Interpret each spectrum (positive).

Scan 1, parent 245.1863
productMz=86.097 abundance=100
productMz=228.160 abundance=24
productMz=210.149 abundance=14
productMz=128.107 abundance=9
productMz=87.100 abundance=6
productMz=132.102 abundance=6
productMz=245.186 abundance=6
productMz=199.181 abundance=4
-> C12H25N2O3+; most likely C12H24N2O3 as [M+H]+. No structure assigned. Class: Carboxylic acids and derivatives. A better scan would help confirm this. Eluted at 2.0 min.
Fragment ions: m/z 245.186 C12H25N2O3+ precursor; m/z 228.160 C12H22NO3+; m/z 210.149 C12H20NO2+; m/z 199.181 C11H23N2O+; m/z 132.102 C6H14NO2+; m/z 128.107 C7H14NO+; m/z 86.097 C5H12N+

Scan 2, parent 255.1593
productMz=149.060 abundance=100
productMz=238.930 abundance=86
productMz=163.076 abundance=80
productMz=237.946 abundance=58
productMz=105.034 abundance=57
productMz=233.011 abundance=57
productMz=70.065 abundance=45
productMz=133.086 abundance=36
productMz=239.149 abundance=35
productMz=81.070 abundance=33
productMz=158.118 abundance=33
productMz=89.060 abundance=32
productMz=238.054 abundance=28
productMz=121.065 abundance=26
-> Small ions: 133.086 C6H13O3+, 121.065 C8H9O+, 89.060 C4H9O2+, 81.070 C6H9+, 70.065 C4H8N+. Eluted at 2.0 min.

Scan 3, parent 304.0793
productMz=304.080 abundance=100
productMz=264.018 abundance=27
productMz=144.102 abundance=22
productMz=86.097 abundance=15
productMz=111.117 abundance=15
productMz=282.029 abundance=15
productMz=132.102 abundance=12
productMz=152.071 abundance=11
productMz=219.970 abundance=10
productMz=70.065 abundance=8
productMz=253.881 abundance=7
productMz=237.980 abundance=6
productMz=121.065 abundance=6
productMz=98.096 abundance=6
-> Best ion formula, uncertain: C13H15NNaO6+. This ion alone may not settle the call. Eluted at 1.9 min.

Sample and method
Source: Mus musculus
Mass spectrometer: Q Exactive
Preparation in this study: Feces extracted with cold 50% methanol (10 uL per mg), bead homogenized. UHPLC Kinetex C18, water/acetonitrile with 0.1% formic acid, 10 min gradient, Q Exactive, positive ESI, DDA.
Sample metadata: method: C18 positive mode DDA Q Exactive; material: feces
Title: Maternal Infant Mouse Antibiotics
